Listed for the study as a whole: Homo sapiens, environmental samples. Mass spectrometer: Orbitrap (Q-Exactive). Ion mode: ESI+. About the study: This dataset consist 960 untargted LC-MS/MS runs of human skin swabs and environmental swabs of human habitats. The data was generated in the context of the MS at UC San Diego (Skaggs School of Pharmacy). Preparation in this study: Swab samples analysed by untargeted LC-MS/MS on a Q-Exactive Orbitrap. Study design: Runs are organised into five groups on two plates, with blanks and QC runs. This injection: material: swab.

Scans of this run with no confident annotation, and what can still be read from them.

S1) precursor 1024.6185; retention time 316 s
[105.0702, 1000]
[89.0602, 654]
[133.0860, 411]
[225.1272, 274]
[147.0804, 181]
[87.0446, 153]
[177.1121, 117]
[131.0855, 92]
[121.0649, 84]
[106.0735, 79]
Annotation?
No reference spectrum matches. No confident formula. Fragments with one fitting formula: 133.0860 C6H13O3+, 131.0855 C10H11+, 121.0649 C8H9O+, 105.0702 C8H9+, 89.0602 C4H9O2+, 87.0446 C4H7O2+.

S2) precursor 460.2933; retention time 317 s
[89.0602, 1000] (C4H9O2+)
[363.3102, 909] (C20H43O5+ loss of H3NO3S)
[133.0860, 451] (C6H13O3+)
[195.1226, 396] (C8H19O5+)
[105.0702, 387] (C8H9+)
[364.3135, 244]
[85.1017, 156] (C6H13+)
[177.1121, 114] (C8H17O4+)
[107.0706, 70] (C4H11O3+)
[151.0965, 57] (C6H15O4+)
Which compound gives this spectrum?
Tentatively CCCCCCCCCCCCOCCOCCOCCOCCOS(=O)(=O)O or a related isomer (C20H42O8S, [M+NH4]+). Likely class: Organic sulfuric acids and derivatives. This scan alone may not settle the call.
Chance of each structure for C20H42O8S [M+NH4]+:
- 69% CCCCCCCCCCCCOCCOCCOCCOCCOS(=O)(=O)O
- 31% not listed

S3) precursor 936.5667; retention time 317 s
[105.0702, 1000] (C8H9+)
[89.0602, 681] (C4H9O2+)
[133.0860, 448] (C6H13O3+)
[225.1272, 266] (C16H17O+)
[147.0804, 178] (C10H11O+)
[87.0446, 148] (C4H7O2+)
[177.1120, 115] (C8H17O4+)
[131.0855, 90] (C10H11+)
[121.0649, 90] (C8H9O+)
[106.0735, 84]
Identity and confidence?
Ion formula probably C50H82NO15+.

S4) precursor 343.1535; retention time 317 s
[163.0752, 1000] (C10H11O2+)
[105.0338, 735] (C7H5O+)
[164.0786, 132]
[106.0371, 63]
Annotation?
[M+H]+ of C20H22O5; best candidate, uncertain: Di(propylene glycol) dibenzoate, CC(COCC(C)OC(=O)c1ccccc1)OC(=O)c1ccccc1.
Chance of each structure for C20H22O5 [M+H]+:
- 61% Di(propylene glycol) dibenzoate, CC(COCC(C)OC(=O)c1ccccc1)OC(=O)c1ccccc1
- 11% 2-(2-benzoyloxypropoxy)propyl benzoate, CC(COC(=O)c1ccccc1)OCC(C)OC(=O)c1ccccc1
- 10% 3-(3-benzoyloxypropoxy)propyl benzoate, O=C(OCCCOCCCOC(=O)c1ccccc1)c1ccccc1
- 9% 2-(1-benzoyloxypropan-2-yloxy)propyl benzoate, CC(COC(=O)c1ccccc1)OC(C)COC(=O)c1ccccc1
- 9% not listed

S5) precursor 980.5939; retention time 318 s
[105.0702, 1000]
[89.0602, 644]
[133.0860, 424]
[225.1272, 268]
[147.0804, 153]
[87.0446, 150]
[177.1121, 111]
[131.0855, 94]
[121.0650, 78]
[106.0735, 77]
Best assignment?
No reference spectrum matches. No confident formula. Fragments with one fitting formula: 133.0860 C6H13O3+, 131.0855 C10H11+, 121.0650 C8H9O+, 105.0702 C8H9+, 89.0602 C4H9O2+, 87.0446 C4H7O2+.

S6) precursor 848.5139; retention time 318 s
[105.0702, 1000] (C8H9+)
[89.0602, 669]
[133.0860, 454]
[225.1272, 282] (C16H17O+)
[147.0804, 169] (C10H11O+)
[177.1120, 125]
[87.0446, 110] (C4H7O2+)
[121.0649, 108] (C8H9O+)
[131.0856, 91] (C10H11+)
[373.2158, 82] (C26H29O2+)
Which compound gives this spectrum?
Ion formula probably C46H74NO13+.

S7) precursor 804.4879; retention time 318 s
[105.0702, 1000] (C8H9+)
[89.0602, 657]
[133.0860, 463]
[225.1272, 265] (C16H17O+)
[147.0803, 177] (C10H11O+)
[177.1120, 133]
[121.0649, 130] (C8H9O+)
[87.0446, 107] (C4H7O2+)
[131.0855, 90] (C10H11+)
[106.0735, 88]
Annotation?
Ion C44H70NO12+, likely [M+NH4]+ of C44H66O12; structure open.

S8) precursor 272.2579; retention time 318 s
[272.2582, 1000] (precursor)
[255.2313, 707] (C16H31O2+ loss of NH3)
[95.0845, 233]
[254.2476, 219] (C16H32NO+ loss of H2O)
[256.2350, 161]
[85.1003, 149] (C6H13+)
[109.1000, 128]
[81.0691, 106] (C6H9+)
[97.1002, 74]
[211.2056, 65] (C14H27O+ loss of C2H7NO)
What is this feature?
Ion formula probably C16H34NO2+. This scan alone may not settle the call.

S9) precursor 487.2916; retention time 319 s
[89.0602, 1000] (C4H9O2+)
[133.0860, 544] (C6H13O3+)
[407.3362, 201] (C22H47O6+ loss of SO3)
[239.1486, 181] (C10H23O6+)
[85.1017, 160] (C6H13+)
[177.1121, 109] (C8H17O4+)
[97.1016, 66] (C7H13+)
[408.3393, 62]
[125.0962, 57]
[93.0703, 54] (C7H9+)
Best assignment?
Tentatively C12-alkyl-5-ethoxy-sulfate, CCCCCCCCCCCCOCCOCCOCCOCCOCCOS(=O)(=O)O or a related isomer (C22H46O9S, [M+H]+). Likely class: Organic sulfuric acids and derivatives.
Chance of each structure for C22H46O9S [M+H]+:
- 61% C12-alkyl-5-ethoxy-sulfate, CCCCCCCCCCCCOCCOCCOCCOCCOCCOS(=O)(=O)O
- 39% not listed

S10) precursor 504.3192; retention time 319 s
[89.0602, 1000] (C4H9O2+)
[407.3364, 845] (C22H47O6+ loss of H3NO3S)
[133.0860, 631] (C6H13O3+)
[408.3398, 262]
[239.1487, 236] (C10H23O6+)
[105.0702, 178] (C8H9+)
[85.1017, 170] (C6H13+)
[177.1121, 131] (C8H17O4+)
[257.2471, 75] (C16H33O2+)
[90.0635, 50]
What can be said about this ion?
Likely C12-alkyl-5-ethoxy-sulfate, CCCCCCCCCCCCOCCOCCOCCOCCOCCOS(=O)(=O)O or a close isomer (C22H46O9S, [M+NH4]+). Likely class: Organic sulfuric acids and derivatives.
Chance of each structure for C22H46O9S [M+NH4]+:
- 73% C12-alkyl-5-ethoxy-sulfate, CCCCCCCCCCCCOCCOCCOCCOCCOCCOS(=O)(=O)O
- 27% not listed

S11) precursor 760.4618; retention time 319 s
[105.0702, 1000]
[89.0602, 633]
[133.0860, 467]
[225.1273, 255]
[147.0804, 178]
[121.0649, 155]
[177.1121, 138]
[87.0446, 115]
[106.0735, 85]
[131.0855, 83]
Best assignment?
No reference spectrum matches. No confident formula. Fragments with one fitting formula: 133.0860 C6H13O3+, 131.0855 C10H11+, 121.0649 C8H9O+, 105.0702 C8H9+, 89.0602 C4H9O2+, 87.0446 C4H7O2+.

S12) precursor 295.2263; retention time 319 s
[277.2159, 1000] (C18H29O2+ loss of H2O)
[151.1116, 647] (C10H15O+)
[81.0704, 436] (C6H9+)
[93.0703, 435] (C7H9+)
[179.1429, 396] (C12H19O+)
[107.0858, 337] (C8H11+)
[95.0859, 294] (C7H11+)
[99.0808, 277] (C6H11O+)
[95.0496, 269] (C6H7O+)
[135.1168, 266] (C10H15+)
What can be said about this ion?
Tentatively the lipid FA 18:3;O (C18H30O3, [M+H]+).

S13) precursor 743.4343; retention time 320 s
[105.0702, 1000] (C8H9+)
[89.0602, 827] (C4H9O2+)
[133.0860, 533] (C6H13O3+)
[225.1275, 211] (C16H17O+)
[87.0446, 181] (C4H7O2+)
[121.0650, 179] (C8H9O+)
[147.0804, 164] (C10H11O+)
[177.1123, 137] (C8H17O4+)
[125.0962, 127]
[227.1274, 113] (C12H19O4+)
Annotation?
Ion formula probably C37H68KO12+. Another ion of the same compound would help confirm this.

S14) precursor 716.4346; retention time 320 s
[105.0702, 1000] (C8H9+)
[89.0602, 658]
[133.0859, 489]
[225.1273, 238] (C16H17O+)
[121.0649, 166] (C8H9O+)
[177.1120, 149]
[147.0804, 141] (C10H11O+)
[87.0445, 90] (C4H7O2+)
[106.0735, 89]
[269.1534, 80] (C18H21O2+)
What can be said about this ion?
Ion formula probably C40H62NO10+.

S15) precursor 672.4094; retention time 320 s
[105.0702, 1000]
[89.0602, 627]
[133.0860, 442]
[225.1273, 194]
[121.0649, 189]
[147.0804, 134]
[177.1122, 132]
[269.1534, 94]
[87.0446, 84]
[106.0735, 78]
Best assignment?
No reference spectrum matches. Tentative formulas, best first: C38H58NO9+, score 0.39. Fragments with one fitting formula: 133.0860 C6H13O3+, 121.0649 C8H9O+, 105.0702 C8H9+, 89.0602 C4H9O2+, 87.0446 C4H7O2+.

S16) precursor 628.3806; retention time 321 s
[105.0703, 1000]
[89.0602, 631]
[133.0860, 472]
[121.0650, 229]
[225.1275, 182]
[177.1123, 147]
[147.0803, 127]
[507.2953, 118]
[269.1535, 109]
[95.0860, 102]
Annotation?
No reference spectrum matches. Tentative formulas, best first: C31H54N3O10+, score 0.41. Fragments with one fitting formula: 133.0860 C6H13O3+, 121.0650 C8H9O+, 105.0703 C8H9+, 95.0860 C7H11+, 89.0602 C4H9O2+.

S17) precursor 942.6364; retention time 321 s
[89.0602, 1000] (C4H9O2+)
[133.0859, 632] (C6H13O3+)
[87.0446, 368] (C4H7O2+)
[291.2315, 192] (C19H31O2+)
[247.2054, 182] (C17H27O+)
[85.1017, 172] (C6H13+)
[177.1121, 161] (C8H17O4+)
[131.0703, 120] (C6H11O3+)
[121.0649, 109] (C8H9O+)
[147.0803, 104] (C10H11O+)
Which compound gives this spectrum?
Tentatively CCCCCCCCCc1ccc(OCCOCCOCCOCCOCCOCCOCCOCCOCCOCCOCCOCCOCCOCCOCCOCCO)cc1 or a related isomer (C47H88O17, [M+NH4]+).
Chance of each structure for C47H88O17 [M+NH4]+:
- 22% CCCCCCCCCc1ccc(OCCOCCOCCOCCOCCOCCOCCOCCOCCOCCOCCOCCOCCOCCOCCOCCO)cc1
- 78% not listed

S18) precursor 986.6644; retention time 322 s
[89.0602, 1000] (C4H9O2+)
[133.0860, 638] (C6H13O3+)
[87.0446, 398] (C4H7O2+)
[291.2314, 216] (C19H31O2+)
[247.2055, 208] (C17H27O+)
[85.1017, 169] (C6H13+)
[177.1122, 164] (C8H17O4+)
[131.0703, 133] (C6H11O3+)
[121.0650, 126] (C8H9O+)
[147.0804, 108] (C10H11O+)
What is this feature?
[M+NH4]+ of C49H92O18; best candidate, uncertain: CCCCCCCCCc1ccc(OCCOCCOCCOCCOCCOCCOCCOCCOCCOCCOCCOCCOCCOCCOCCOCCOCCO)cc1.
Chance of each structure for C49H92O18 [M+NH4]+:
- 60% CCCCCCCCCc1ccc(OCCOCCOCCOCCOCCOCCOCCOCCOCCOCCOCCOCCOCCOCCOCCOCCOCCO)cc1
- 40% not listed

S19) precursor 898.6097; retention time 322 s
[89.0602, 1000] (C4H9O2+)
[133.0860, 640] (C6H13O3+)
[87.0446, 341] (C4H7O2+)
[291.2314, 238] (C19H31O2+)
[247.2055, 200] (C17H27O+)
[85.1017, 184] (C6H13+)
[177.1122, 183] (C8H17O4+)
[131.0704, 126] (C6H11O3+)
[121.0650, 117] (C8H9O+)
[147.0804, 100] (C10H11O+)
What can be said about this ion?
Tentatively CCCCCCCCCc1ccc(OCCOCCOCCOCCOCCOCCOCCOCCOCCOCCOCCOCCOCCOCCOCCO)cc1 or a related isomer (C45H84O16, [M+NH4]+).
Chance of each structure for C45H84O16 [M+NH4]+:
- 39% CCCCCCCCCc1ccc(OCCOCCOCCOCCOCCOCCOCCOCCOCCOCCOCCOCCOCCOCCOCCO)cc1
- 4% CCC(C)CCC(CC)c1ccc(OCCOCCOCCOCCOCCOCCOCCOCCOCCOCCOCCOCCOCCOCCOCCO)cc1
- 57% not listed

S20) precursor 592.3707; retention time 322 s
[89.0602, 1000] (C4H9O2+)
[133.0860, 581] (C6H13O3+)
[495.3888, 426] (C26H55O8+ loss of H3NO3S)
[177.1121, 199] (C8H17O4+)
[85.1017, 180] (C6H13+)
[496.3921, 143]
[512.4154, 139]
[327.2009, 106] (C14H31O8+)
[257.2471, 91] (C16H33O2+)
[301.2733, 64] (C18H37O3+)
What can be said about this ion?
Tentatively CCCCCCCCCCCCOCCOCCOCCOCCOCCOCCOCCOS(=O)(=O)O or a related isomer (C26H54O11S, [M+NH4]+). Likely class: Organic sulfuric acids and derivatives.
Chance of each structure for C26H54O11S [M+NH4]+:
- 56% CCCCCCCCCCCCOCCOCCOCCOCCOCCOCCOCCOS(=O)(=O)O
- 44% not listed

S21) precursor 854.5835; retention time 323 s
[89.0602, 1000] (C4H9O2+)
[133.0860, 650] (C6H13O3+)
[87.0446, 336] (C4H7O2+)
[291.2315, 237] (C19H31O2+)
[247.2054, 203] (C17H27O+)
[85.1017, 181] (C6H13+)
[177.1122, 171] (C8H17O4+)
[121.0649, 120] (C8H9O+)
[131.0703, 111] (C6H11O3+)
[147.0804, 87] (C10H11O+)
What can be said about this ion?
Tentatively CCCCCCCCCc1ccc(OCCOCCOCCOCCOCCOCCOCCOCCOCCOCCOCCOCCOCCOCCO)cc1 or a related isomer (C43H80O15, [M+NH4]+). Likely class: Phenol ethers.
Chance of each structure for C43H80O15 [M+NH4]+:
- 33% CCCCCCCCCc1ccc(OCCOCCOCCOCCOCCOCCOCCOCCOCCOCCOCCOCCOCCOCCO)cc1
- 6% CCC(C)CCC(CC)c1ccc(OCCOCCOCCOCCOCCOCCOCCOCCOCCOCCOCCOCCOCCOCCO)cc1
- 4% CCCCCCC(C)(C)c1ccc(OCCOCCOCCOCCOCCOCCOCCOCCOCCOCCOCCOCCOCCOCCO)cc1
- 57% not listed

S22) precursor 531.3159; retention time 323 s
[89.0602, 1000] (C4H9O2+)
[133.0860, 508] (C6H13O3+)
[85.1017, 167] (C6H13+)
[177.1121, 138] (C8H17O4+)
[283.1748, 106] (C12H27O7+)
[451.3629, 94]
[97.1016, 82] (C7H13+)
[125.0962, 73]
[245.1381, 62] (C12H21O5+)
[227.1274, 62] (C12H19O4+)
Best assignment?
Ion formula probably C27H47O10+.

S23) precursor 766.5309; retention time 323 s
[89.0602, 1000] (C4H9O2+)
[133.0859, 684] (C6H13O3+)
[87.0446, 275] (C4H7O2+)
[291.2314, 256] (C19H31O2+)
[247.2054, 215] (C17H27O+)
[85.1017, 197] (C6H13+)
[177.1121, 197] (C8H17O4+)
[121.0649, 124] (C8H9O+)
[131.0703, 105] (C6H11O3+)
[147.0804, 102] (C10H11O+)
What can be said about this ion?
Tentatively CCCCCCCCCc1ccc(OCCOCCOCCOCCOCCOCCOCCOCCOCCOCCOCCOCCO)cc1 or a related isomer (C39H72O13, [M+NH4]+).
Chance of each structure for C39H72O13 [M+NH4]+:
- 33% CCCCCCCCCc1ccc(OCCOCCOCCOCCOCCOCCOCCOCCOCCOCCOCCOCCO)cc1
- 4% CCCCCCC(C)(C)c1ccc(OCCOCCOCCOCCOCCOCCOCCOCCOCCOCCOCCOCCO)cc1
- 63% not listed

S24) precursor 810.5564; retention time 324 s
[89.0602, 1000] (C4H9O2+)
[133.0860, 673] (C6H13O3+)
[87.0446, 290] (C4H7O2+)
[291.2315, 233] (C19H31O2+)
[177.1121, 203] (C8H17O4+)
[247.2054, 200] (C17H27O+)
[85.1017, 181] (C6H13+)
[121.0649, 118] (C8H9O+)
[131.0704, 115] (C6H11O3+)
[147.0803, 104] (C10H11O+)
Annotation?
Tentatively CCCCCCCCCc1ccc(OCCOCCOCCOCCOCCOCCOCCOCCOCCOCCOCCOCCOCCO)cc1 or a related isomer (C41H76O14, [M+NH4]+).
Chance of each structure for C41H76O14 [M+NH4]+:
- 23% CCCCCCCCCc1ccc(OCCOCCOCCOCCOCCOCCOCCOCCOCCOCCOCCOCCOCCO)cc1
- 5% CCCCCCC(C)(C)c1ccc(OCCOCCOCCOCCOCCOCCOCCOCCOCCOCCOCCOCCOCCO)cc1
- 5% CCC(C)CCC(CC)c1ccc(OCCOCCOCCOCCOCCOCCOCCOCCOCCOCCOCCOCCOCCO)cc1
- 3% CCCCCC(C)(CC)c1ccc(OCCOCCOCCOCCOCCOCCOCCOCCOCCOCCOCCOCCOCCO)cc1
- 64% not listed

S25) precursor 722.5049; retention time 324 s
[89.0602, 1000] (C4H9O2+)
[133.0860, 684] (C6H13O3+)
[291.2314, 271] (C19H31O2+)
[87.0446, 238] (C4H7O2+)
[247.2053, 222] (C17H27O+)
[177.1121, 203] (C8H17O4+)
[85.1017, 184] (C6H13+)
[121.0649, 130] (C8H9O+)
[147.0804, 100] (C10H11O+)
[131.0703, 95] (C6H11O3+)
What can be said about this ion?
Tentatively CCCCCCCCCc1ccc(OCCOCCOCCOCCOCCOCCOCCOCCOCCOCCOCCO)cc1 or a related isomer (C37H68O12, [M+NH4]+). Likely class: Phenol ethers.
Chance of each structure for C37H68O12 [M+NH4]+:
- 34% CCCCCCCCCc1ccc(OCCOCCOCCOCCOCCOCCOCCOCCOCCOCCOCCO)cc1
- 9% CCCCCCC(C)(C)c1ccc(OCCOCCOCCOCCOCCOCCOCCOCCOCCOCCOCCO)cc1
- 4% CCC(C)CCC(CC)c1ccc(OCCOCCOCCOCCOCCOCCOCCOCCOCCOCCOCCO)cc1
- 53% not listed

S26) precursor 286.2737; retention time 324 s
[76.0763, 1000] (C3H10NO+)
[286.2737, 237] (precursor)
[268.2632, 220] (C17H34NO+ loss of H2O)
[95.0860, 63] (C7H11+)
[269.2464, 43]
[81.0704, 41] (C6H9+)
[109.1015, 39]
[269.2675, 38]
[77.0796, 38]
[85.1017, 32]
What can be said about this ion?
Tentatively N-(2-hydroxypropyl)tetradecanamide, CCCCCCCCCCCCCC(=O)NCC(C)O or a related isomer (C17H35NO2, [M+H]+).
Chance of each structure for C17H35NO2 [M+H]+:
- 63% N-(2-hydroxypropyl)tetradecanamide, CCCCCCCCCCCCCC(=O)NCC(C)O
- 37% not listed

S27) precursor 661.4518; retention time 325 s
[89.0602, 1000] (C4H9O2+)
[133.0860, 634] (C6H13O3+)
[105.0702, 336] (C8H9+)
[87.0446, 198] (C4H7O2+)
[291.2316, 193] (C19H31O2+)
[85.1017, 189] (C6H13+)
[247.2055, 164] (C17H27O+)
[177.1123, 157] (C8H17O4+)
[121.0650, 148] (C8H9O+)
[147.0804, 89] (C10H11O+)
What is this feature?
Tentatively CCCCCCCCCc1ccc(OCCOCCOCCOCCOCCOCCOCCOCCOCCOCCO)cc1 or a related isomer (C35H64O11, [M+H]+).
Chance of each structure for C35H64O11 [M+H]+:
- 28% CCCCCCCCCc1ccc(OCCOCCOCCOCCOCCOCCOCCOCCOCCOCCO)cc1
- 7% CC(C)C(C)CC(C)(C)c1ccc(OCCOCCOCCOCCOCCOCCOCCOCCOCCOCCO)cc1
- 3% CCCCCCC(C)(C)c1ccc(OCCOCCOCCOCCOCCOCCOCCOCCOCCOCCO)cc1
- 3% CCC(C)CCC(CC)c1ccc(OCCOCCOCCOCCOCCOCCOCCOCCOCCOCCO)cc1
- 3% CC(C)CCCCCCc1ccc(OCCOCCOCCOCCOCCOCCOCCOCCOCCOCCO)cc1
- 56% not listed

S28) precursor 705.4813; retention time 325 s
[89.0602, 1000] (C4H9O2+)
[133.0860, 605] (C6H13O3+)
[105.0703, 596] (C8H9+)
[87.0446, 240] (C4H7O2+)
[365.1359, 157]
[85.1017, 155] (C6H13+)
[291.2316, 153] (C19H31O2+)
[177.1122, 152] (C8H17O4+)
[121.0650, 137] (C8H9O+)
[247.2055, 131] (C17H27O+)
What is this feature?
Tentatively CCCCCCCCCc1ccc(OCCOCCOCCOCCOCCOCCOCCOCCOCCOCCOCCO)cc1 or a related isomer (C37H68O12, [M+H]+).
Chance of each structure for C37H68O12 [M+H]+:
- 38% CCCCCCCCCc1ccc(OCCOCCOCCOCCOCCOCCOCCOCCOCCOCCOCCO)cc1
- 4% CCCCCCC(C)(C)c1ccc(OCCOCCOCCOCCOCCOCCOCCOCCOCCOCCOCCO)cc1
- 3% CCC(C)CCC(CC)c1ccc(OCCOCCOCCOCCOCCOCCOCCOCCOCCOCCOCCO)cc1
- 55% not listed

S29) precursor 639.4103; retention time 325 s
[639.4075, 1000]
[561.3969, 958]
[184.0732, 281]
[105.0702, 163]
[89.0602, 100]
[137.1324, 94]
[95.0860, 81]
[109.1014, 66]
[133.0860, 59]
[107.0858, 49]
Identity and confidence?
The ion is C33H60NaO10+. This scan alone may not settle the call.

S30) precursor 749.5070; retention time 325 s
[89.0602, 1000] (C4H9O2+)
[133.0860, 639] (C6H13O3+)
[105.0702, 561] (C8H9+)
[87.0445, 251] (C4H7O2+)
[177.1122, 169] (C8H17O4+)
[85.1017, 162] (C6H13+)
[291.2310, 147] (C19H31O2+)
[121.0649, 140] (C8H9O+)
[247.2054, 131] (C17H27O+)
[149.0960, 95] (C10H13O+)
Best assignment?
Tentatively CCCCCCCCCc1ccc(OCCOCCOCCOCCOCCOCCOCCOCCOCCOCCOCCOCCO)cc1 or a related isomer (C39H72O13, [M+H]+).
Chance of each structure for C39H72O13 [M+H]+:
- 38% CCCCCCCCCc1ccc(OCCOCCOCCOCCOCCOCCOCCOCCOCCOCCOCCOCCO)cc1
- 62% not listed

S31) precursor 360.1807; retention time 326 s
[163.0753, 1000] (C10H11O2+)
[105.0338, 419] (C7H5O+)
[164.0787, 138]
[129.0183, 54] (C5H5O4+)
[106.0371, 36]
[185.0806, 30]
Identity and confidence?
[M+NH4]+ of C20H22O5; best candidate, uncertain: Di(propylene glycol) dibenzoate, CC(COCC(C)OC(=O)c1ccccc1)OC(=O)c1ccccc1.
Chance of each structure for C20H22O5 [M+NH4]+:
- 63% Di(propylene glycol) dibenzoate, CC(COCC(C)OC(=O)c1ccccc1)OC(=O)c1ccccc1
- 14% 2-(2-benzoyloxypropoxy)propyl benzoate, CC(COC(=O)c1ccccc1)OCC(C)OC(=O)c1ccccc1
- 6% 2-(1-benzoyloxypropan-2-yloxy)propyl benzoate, CC(COC(=O)c1ccccc1)OC(C)COC(=O)c1ccccc1
- 4% 3-(3-benzoyloxypropoxy)propyl benzoate, O=C(OCCCOCCCOC(=O)c1ccccc1)c1ccccc1
- 13% not listed

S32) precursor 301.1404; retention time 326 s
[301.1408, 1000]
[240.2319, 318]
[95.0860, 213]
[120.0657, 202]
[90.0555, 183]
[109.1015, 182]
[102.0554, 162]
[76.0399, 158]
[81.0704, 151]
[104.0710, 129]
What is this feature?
Ion formula probably C16H22NaO4+. This scan alone may not settle the call.

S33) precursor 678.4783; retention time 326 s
[89.0602, 1000] (C4H9O2+)
[133.0860, 677] (C6H13O3+)
[291.2315, 235] (C19H31O2+)
[177.1121, 203] (C8H17O4+)
[85.1017, 185] (C6H13+)
[247.2054, 168] (C17H27O+)
[87.0446, 167] (C4H7O2+)
[121.0649, 132] (C8H9O+)
[165.0909, 86] (C10H13O2+)
[147.0805, 83] (C10H11O+)
Best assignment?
Tentatively CCCCCCCCCc1ccc(OCCOCCOCCOCCOCCOCCOCCOCCOCCOCCO)cc1 or a related isomer (C35H64O11, [M+NH4]+).
Chance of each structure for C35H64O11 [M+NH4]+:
- 18% CCCCCCCCCc1ccc(OCCOCCOCCOCCOCCOCCOCCOCCOCCOCCO)cc1
- 14% CCCCCCC(C)(C)c1ccc(OCCOCCOCCOCCOCCOCCOCCOCCOCCOCCO)cc1
- 6% CC(C)CC(C)CC(C)c1ccc(OCCOCCOCCOCCOCCOCCOCCOCCOCCOCCO)cc1
- 62% not listed

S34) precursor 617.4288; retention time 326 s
[105.0703, 1000] (C8H9+)
[89.0602, 810] (C4H9O2+)
[133.0860, 508] (C6H13O3+)
[177.1123, 143] (C8H17O4+)
[121.0650, 129] (C8H9O+)
[85.1017, 126] (C6H13+)
[87.0446, 124] (C4H7O2+)
[291.2316, 119] (C19H31O2+)
[247.2055, 101] (C17H27O+)
[106.0735, 98]
What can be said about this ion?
Likely Nonoxynol-9, CCCCCCCCCc1ccc(OCCOCCOCCOCCOCCOCCOCCOCCOCCO)cc1 or a close isomer (C33H60O10, [M+H]+).
Chance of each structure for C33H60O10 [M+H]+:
- 48% Nonoxynol-9, CCCCCCCCCc1ccc(OCCOCCOCCOCCOCCOCCOCCOCCOCCO)cc1
- 10% CCC(C)CCC(CC)c1ccc(OCCOCCOCCOCCOCCOCCOCCOCCOCCO)cc1
- 6% CCCCCCCCCc1ccccc1OCCOCCOCCOCCOCCOCCOCCOCCOCCO
- 4% CCC(C)CC(C)(CC)c1ccc(OCCOCCOCCOCCOCCOCCOCCOCCOCCO)cc1
- 32% not listed
